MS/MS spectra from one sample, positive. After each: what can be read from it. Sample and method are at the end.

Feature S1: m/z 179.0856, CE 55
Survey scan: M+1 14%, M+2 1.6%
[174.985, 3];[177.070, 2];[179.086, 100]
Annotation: Ion formula C14H11+; adduct and structure open. Possibly formed in the source. Retention time: 460 s.

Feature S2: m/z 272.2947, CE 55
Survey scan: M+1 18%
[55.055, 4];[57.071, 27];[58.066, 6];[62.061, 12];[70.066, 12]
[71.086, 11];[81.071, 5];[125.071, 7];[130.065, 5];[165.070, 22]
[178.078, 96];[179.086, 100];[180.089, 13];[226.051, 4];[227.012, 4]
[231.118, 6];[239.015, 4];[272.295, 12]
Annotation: Best ion formula, uncertain: C17H38NO+. The call may need more than this one scan. Much of the strong signal is not assigned to this ion. Retention time: 462 s.

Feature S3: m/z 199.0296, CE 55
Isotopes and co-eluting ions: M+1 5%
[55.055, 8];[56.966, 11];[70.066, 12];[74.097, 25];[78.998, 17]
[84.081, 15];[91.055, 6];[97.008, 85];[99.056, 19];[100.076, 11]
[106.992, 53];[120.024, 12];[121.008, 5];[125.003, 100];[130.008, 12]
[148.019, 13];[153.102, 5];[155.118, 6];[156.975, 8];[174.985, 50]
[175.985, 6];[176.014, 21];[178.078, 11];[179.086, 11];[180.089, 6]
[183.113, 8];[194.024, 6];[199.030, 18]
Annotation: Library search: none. Formula: undetermined. Small ions: 99.056 C4H7N2O+, 91.055 C7H7+. Retention time: 458 s.

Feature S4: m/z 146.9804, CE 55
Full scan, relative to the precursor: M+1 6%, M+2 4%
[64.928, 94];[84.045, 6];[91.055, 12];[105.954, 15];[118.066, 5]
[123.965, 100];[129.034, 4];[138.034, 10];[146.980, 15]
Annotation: Reads as inorganic or metal-containing ion. Estimated probability 0.80. Retention time: 461 s.

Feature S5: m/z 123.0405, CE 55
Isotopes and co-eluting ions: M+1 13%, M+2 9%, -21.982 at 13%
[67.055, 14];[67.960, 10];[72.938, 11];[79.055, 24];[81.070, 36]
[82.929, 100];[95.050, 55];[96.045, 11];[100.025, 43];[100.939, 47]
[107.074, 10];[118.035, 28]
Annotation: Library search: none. Formula: undetermined. Retention time: 453 s.

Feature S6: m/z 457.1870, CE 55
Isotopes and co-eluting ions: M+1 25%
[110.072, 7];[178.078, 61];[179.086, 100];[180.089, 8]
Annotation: Best ion formula, uncertain: C26H25N4O4+. Estimated probability 0.66. Retention time: 462 s.
Peak formulas, by exact mass: m/z 110.072 C5H8N3+; m/z 178.078 C14H10+•; m/z 179.086 C14H11+
Possible structures for C26H26N4O5 [M+H-H2O]+ (probability): 0.30 O=C(NC(Cc1cnc[nH]1)C(=O)N1CCCC1C(=O)O)OCC1c2ccccc2-c2ccccc21; 0.70 none of these

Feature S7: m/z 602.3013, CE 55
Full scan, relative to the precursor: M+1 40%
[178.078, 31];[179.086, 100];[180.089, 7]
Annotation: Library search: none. Formula: undetermined. Retention time: 459 s.

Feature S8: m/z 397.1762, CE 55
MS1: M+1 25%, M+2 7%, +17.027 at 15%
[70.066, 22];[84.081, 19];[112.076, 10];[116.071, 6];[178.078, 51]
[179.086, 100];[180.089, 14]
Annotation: [M+H]+ of C22H24N2O5; a weak lead is CC(=O)NCCCC(NC(=O)OCC1c2ccccc2-c2ccccc21)C(=O)O or something close to it. Likely class: Fluorenes. Estimated probability 0.51. Retention time: 462 s.
Peak formulas, by exact mass: m/z 70.066 C4H8N+; m/z 84.081 C5H10N+; m/z 112.076 C6H10NO+; m/z 116.071 C5H10NO2+; m/z 178.078 C14H10+•; m/z 179.086 C14H11+
Possible structures for C22H24N2O5 [M+H]+ (probability): 0.14 CC(=O)NCCCC(NC(=O)OCC1c2ccccc2-c2ccccc21)C(=O)O; 0.05 CC(=O)NC(CCCNC(=O)OCC1c2ccccc2-c2ccccc21)C(=O)O (in silico); 0.81 none of these

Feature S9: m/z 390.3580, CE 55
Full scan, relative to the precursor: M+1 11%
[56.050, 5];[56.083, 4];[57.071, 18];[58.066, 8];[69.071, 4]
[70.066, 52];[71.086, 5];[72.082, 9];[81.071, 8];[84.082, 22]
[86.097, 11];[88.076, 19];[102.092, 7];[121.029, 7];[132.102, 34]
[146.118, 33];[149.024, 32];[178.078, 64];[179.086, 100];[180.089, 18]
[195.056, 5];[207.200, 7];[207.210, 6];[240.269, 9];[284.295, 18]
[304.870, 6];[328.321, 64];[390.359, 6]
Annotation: C22H48NO4+; most likely C22H47NO4 as [M+H]+. No structure assigned. Retention time: 463 s.

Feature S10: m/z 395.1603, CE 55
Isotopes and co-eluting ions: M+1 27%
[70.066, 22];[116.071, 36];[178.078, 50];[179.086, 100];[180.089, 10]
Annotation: [M+H]+ of C22H22N2O5; a weak lead is O=C(NCC(=O)N1CCCC1C(=O)O)OCC1c2ccccc2-c2ccccc21 or something close to it. Likely class: Fluorenes. Estimated probability 0.57. Retention time: 462 s.
Peak formulas, by exact mass: m/z 70.066 C4H8N+; m/z 116.071 C5H10NO2+; m/z 178.078 C14H10+•; m/z 179.086 C14H11+
Possible structures for C22H22N2O5 [M+H]+ (probability): 0.57 O=C(NCC(=O)N1CCCC1C(=O)O)OCC1c2ccccc2-c2ccccc21; 0.03 O=C(O)CN(C(=O)CNC(=O)OCC1c2ccccc2-c2ccccc21)C1CC1; 0.03 CN(C(=O)CNC(=O)OCC1c2ccccc2-c2ccccc21)C1(C(=O)O)CC1; 0.03 C=CCN(CC(=O)O)C(=O)CNC(=O)OCC1c2ccccc2-c2ccccc21; 0.34 none of these

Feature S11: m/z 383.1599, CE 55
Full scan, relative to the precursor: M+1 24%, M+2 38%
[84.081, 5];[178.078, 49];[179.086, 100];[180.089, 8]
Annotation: [M+H]+ of C21H22N2O5; a weak lead is CC(NC(=O)C(C)NC(=O)OCC1c2ccccc2-c2ccccc21)C(=O)O or something close to it. Estimated probability 0.67. Retention time: 462 s.
Peak formulas, by exact mass: m/z 84.081 C5H10N+; m/z 178.078 C14H10+•; m/z 179.086 C14H11+
Possible structures for C21H22N2O5 [M+H]+ (probability): 0.67 CC(NC(=O)C(C)NC(=O)OCC1c2ccccc2-c2ccccc21)C(=O)O; 0.33 none of these

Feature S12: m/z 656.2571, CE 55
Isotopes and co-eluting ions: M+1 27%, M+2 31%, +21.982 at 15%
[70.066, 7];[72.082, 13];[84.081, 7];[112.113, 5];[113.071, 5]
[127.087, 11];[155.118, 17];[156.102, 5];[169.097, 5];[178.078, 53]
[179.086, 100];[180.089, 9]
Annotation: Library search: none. Formula: undetermined. Small ions: 155.118 C8H15N2O+, 127.087 C6H11N2O+, 84.081 C5H10N+, 72.082 C4H10N+, 70.066 C4H8N+. Retention time: 460 s.

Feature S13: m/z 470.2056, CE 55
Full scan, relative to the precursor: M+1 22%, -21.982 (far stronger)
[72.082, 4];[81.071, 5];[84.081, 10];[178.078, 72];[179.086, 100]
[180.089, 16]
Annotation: C26H29N3NaO4+; most likely C26H29N3O4 as [M+Na]+. No structure assigned. Likely class: Fluorenes. This ion alone may not settle the call. Estimated probability 0.81. Retention time: 459 s.
Peak formulas, by exact mass: m/z 72.082 C4H10N+; m/z 81.071 C6H9+; m/z 84.081 C5H10N+; m/z 178.078 C14H10+•; m/z 179.086 C14H11+

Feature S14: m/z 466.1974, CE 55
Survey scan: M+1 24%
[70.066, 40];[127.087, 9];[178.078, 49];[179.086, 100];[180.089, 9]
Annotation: Best ion formula, uncertain: C25H28N3O6+. Estimated probability 0.83. Retention time: 454 s.
Peak formulas, by exact mass: m/z 70.066 C4H8N+; m/z 127.087 C6H11N2O+; m/z 178.078 C14H10+•; m/z 179.086 C14H11+

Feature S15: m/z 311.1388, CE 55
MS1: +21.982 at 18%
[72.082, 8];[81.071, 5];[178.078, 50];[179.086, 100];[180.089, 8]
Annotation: C18H19N2O3+; most likely C18H18N2O3 as [M+H]+. No structure assigned. Likely class: Fluorenes. Estimated probability 0.89. Retention time: 455 s.
Peak formulas, by exact mass: m/z 72.082 C4H10N+; m/z 81.071 C6H9+; m/z 178.078 C14H10+•; m/z 179.086 C14H11+
Possible structures (probability): 0.14 9H-fluoren-9-ylmethyl N-(3-amino-3-oxopropyl)carbamate, NC(=O)CCNC(=O)OCC1c2ccccc2-c2ccccc21 as [M+H]+ (in silico); 0.05 9H-fluoren-9-ylmethyl 3-oxoazetidine-1-carboxylate, O=C1CN(C(=O)OCC2c3ccccc3-c3ccccc32)C1 as [M+NH4]+; 0.81 none of these

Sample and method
Sample origin: Bacteroides thetaiotaomicron
Instrument: Thermo Q-Exactive HF
Preparation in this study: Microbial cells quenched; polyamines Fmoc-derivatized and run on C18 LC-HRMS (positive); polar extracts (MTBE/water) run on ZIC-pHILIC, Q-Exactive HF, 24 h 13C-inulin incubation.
This injection: material: microbial cells; strain: ATCC 29148; treatment: 13C-labelled inulin tracer; time: 24 h; method: Fmoc-derivatization-LC-HRMS
Study: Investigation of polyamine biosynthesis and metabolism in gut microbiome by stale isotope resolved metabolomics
